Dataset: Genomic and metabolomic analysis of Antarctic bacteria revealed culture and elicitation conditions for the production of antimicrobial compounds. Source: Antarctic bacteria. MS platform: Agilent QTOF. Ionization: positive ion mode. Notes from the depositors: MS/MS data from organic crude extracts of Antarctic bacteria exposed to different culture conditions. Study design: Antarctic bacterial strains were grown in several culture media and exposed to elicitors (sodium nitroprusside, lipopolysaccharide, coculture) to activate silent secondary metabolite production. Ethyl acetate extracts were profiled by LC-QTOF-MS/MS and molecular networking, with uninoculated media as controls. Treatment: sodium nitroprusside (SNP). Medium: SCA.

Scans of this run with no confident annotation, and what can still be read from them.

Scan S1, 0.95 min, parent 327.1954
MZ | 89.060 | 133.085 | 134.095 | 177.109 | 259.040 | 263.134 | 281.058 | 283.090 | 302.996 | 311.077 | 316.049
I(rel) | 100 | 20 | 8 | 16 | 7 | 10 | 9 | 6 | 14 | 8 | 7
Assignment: Ion formula probably C18H31O3S+. A better scan would help confirm this. Confidence 0.73.

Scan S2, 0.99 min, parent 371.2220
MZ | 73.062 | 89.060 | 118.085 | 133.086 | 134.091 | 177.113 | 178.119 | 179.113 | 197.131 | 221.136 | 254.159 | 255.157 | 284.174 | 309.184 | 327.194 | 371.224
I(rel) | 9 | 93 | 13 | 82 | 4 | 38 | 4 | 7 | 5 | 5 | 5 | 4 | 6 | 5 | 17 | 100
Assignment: Likely Octaethylene glycol, OCCOCCOCCOCCOCCOCCOCCOCCO (C16H34O9, [M+H]+). Class: Organooxygen compounds. Confidence 0.83.
Chance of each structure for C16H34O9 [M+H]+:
  Octaethylene glycol, OCCOCCOCCOCCOCCOCCOCCOCCO, p=0.83
  not listed, p=0.17

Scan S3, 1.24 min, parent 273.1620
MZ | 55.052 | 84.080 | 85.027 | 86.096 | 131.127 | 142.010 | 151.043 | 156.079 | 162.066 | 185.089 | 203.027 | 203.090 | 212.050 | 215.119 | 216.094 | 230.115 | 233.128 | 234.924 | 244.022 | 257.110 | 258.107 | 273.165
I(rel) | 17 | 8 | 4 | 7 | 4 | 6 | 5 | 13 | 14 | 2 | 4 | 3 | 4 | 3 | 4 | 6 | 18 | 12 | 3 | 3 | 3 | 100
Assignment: By mass alone: 86.096 C5H12N+, 84.080 C5H10N+. Commonly read as 86.096 (leucine or isoleucine immonium), 84.080 (lysine or pipecolate immonium), though other structures fit. No confident formula. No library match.

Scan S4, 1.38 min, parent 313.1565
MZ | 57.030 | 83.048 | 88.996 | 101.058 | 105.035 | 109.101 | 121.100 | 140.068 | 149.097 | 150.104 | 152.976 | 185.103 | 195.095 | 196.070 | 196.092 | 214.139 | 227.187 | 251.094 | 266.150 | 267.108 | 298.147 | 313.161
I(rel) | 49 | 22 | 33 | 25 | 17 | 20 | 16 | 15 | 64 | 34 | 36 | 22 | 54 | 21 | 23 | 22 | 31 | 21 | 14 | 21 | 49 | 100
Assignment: By mass alone: 109.101 C8H13+. Formula candidates: C15H25N2O3S+ (76% of fragment height). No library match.

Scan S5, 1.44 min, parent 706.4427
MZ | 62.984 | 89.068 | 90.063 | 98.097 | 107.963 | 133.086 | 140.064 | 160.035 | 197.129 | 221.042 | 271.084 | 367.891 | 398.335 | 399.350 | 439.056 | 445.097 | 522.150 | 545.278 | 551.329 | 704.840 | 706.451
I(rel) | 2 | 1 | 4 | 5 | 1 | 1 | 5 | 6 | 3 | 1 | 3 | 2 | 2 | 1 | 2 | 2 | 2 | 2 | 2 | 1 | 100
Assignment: Ion formula probably C39H64NO10+. A better scan would help confirm this.

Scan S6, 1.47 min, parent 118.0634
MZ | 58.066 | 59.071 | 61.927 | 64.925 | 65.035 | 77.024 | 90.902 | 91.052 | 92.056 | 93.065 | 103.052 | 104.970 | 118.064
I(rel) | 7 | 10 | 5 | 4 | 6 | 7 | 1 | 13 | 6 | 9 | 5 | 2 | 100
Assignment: Precursor loses HCN to 91.052. Ion formula probably C8H8N+. A better scan would help confirm this.

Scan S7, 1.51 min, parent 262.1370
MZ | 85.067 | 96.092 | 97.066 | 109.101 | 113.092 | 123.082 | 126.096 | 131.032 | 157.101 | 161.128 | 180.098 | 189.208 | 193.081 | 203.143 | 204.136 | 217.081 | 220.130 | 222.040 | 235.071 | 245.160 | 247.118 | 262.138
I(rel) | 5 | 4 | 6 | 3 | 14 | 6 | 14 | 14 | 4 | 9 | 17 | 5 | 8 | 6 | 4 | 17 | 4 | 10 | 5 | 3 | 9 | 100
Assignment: Precursor loses C2H7N to 217.081. By mass alone: 157.101 C12H13+, 109.101 C8H13+. No confident formula. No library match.

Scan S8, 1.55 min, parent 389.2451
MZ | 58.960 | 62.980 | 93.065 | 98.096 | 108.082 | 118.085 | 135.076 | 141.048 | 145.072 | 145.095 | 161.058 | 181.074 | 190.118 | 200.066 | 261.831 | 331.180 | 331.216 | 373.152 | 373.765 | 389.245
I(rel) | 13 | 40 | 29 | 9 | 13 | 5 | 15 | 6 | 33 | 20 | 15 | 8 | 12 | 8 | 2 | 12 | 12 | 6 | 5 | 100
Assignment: By mass alone: 145.095 C6H13N2O2+, 118.085 C5H12NO2+, 108.082 C7H10N+, 98.096 C6H12N+. No confident formula. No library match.

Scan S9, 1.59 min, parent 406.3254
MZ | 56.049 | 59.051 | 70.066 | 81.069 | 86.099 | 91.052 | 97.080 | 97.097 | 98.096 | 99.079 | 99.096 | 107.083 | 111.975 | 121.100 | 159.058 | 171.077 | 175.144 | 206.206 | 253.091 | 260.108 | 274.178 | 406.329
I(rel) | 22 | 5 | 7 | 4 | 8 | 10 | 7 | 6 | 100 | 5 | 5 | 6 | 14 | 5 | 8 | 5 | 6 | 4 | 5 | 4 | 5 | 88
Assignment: By mass alone: 98.096 C6H12N+, 70.066 C4H8N+, 56.049 C3H6N+. Formula candidates: C20H44N3O5+ (61% of fragment height). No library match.

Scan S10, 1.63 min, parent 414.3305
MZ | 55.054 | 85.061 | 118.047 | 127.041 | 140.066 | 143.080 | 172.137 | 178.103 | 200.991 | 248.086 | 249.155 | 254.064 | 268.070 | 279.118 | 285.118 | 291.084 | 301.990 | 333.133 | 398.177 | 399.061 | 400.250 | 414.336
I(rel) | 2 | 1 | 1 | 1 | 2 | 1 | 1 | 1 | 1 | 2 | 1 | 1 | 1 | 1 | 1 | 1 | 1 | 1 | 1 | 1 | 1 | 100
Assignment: Ion formula probably C27H44NO2+. A better scan would help confirm this.

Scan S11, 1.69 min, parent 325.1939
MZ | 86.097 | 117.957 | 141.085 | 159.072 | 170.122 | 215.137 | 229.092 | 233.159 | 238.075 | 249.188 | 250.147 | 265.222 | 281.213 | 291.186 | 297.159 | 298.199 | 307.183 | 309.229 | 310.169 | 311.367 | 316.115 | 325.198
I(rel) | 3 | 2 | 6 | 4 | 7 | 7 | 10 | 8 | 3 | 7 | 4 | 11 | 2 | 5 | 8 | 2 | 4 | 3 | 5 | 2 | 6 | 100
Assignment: Precursor loses H2O to 307.183. By mass alone: 86.097 C5H12N+. Commonly read as 86.097 (leucine or isoleucine immonium), though other structures fit. No confident formula. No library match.

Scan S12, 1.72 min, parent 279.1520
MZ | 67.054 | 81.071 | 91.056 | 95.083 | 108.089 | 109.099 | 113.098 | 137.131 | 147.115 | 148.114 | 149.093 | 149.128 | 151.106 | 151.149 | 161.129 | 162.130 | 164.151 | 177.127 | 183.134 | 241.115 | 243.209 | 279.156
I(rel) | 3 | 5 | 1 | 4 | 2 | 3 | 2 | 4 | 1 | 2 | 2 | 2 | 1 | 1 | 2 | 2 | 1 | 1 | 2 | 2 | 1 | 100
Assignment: Ion formula probably C11H23N2O6+. May be an in-source fragment.

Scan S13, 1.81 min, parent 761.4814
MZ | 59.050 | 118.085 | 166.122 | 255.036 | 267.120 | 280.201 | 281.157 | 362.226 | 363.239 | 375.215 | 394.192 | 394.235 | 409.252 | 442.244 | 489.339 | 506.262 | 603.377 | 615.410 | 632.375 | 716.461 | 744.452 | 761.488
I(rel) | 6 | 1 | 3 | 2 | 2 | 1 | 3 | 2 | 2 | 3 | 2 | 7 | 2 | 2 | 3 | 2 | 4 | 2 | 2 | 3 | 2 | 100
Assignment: Precursor loses NH3 to 744.452, CH3NO to 716.461. By mass alone: 118.085 C5H12NO2+, 59.050 C3H7O+. No confident formula. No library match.

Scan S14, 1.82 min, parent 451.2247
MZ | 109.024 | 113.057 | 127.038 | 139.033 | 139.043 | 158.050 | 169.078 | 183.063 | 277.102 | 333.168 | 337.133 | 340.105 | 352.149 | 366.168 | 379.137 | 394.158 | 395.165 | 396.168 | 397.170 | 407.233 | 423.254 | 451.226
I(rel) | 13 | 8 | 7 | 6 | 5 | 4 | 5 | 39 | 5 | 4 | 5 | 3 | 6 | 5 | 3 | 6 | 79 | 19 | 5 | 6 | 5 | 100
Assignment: Precursor loses C4H8 to 395.165. Ion formula probably C22H36NaO8+. This ion alone may not settle the call. Confidence 0.66.

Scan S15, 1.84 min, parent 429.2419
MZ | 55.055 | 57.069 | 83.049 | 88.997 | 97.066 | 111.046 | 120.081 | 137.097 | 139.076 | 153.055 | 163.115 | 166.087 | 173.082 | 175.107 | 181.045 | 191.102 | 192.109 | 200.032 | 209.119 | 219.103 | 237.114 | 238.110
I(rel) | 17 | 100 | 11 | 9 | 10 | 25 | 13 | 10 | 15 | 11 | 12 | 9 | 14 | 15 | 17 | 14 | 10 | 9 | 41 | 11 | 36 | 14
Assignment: By mass alone: 137.097 C9H13O+, 57.069 C4H9+, 55.055 C4H7+. No confident formula. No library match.
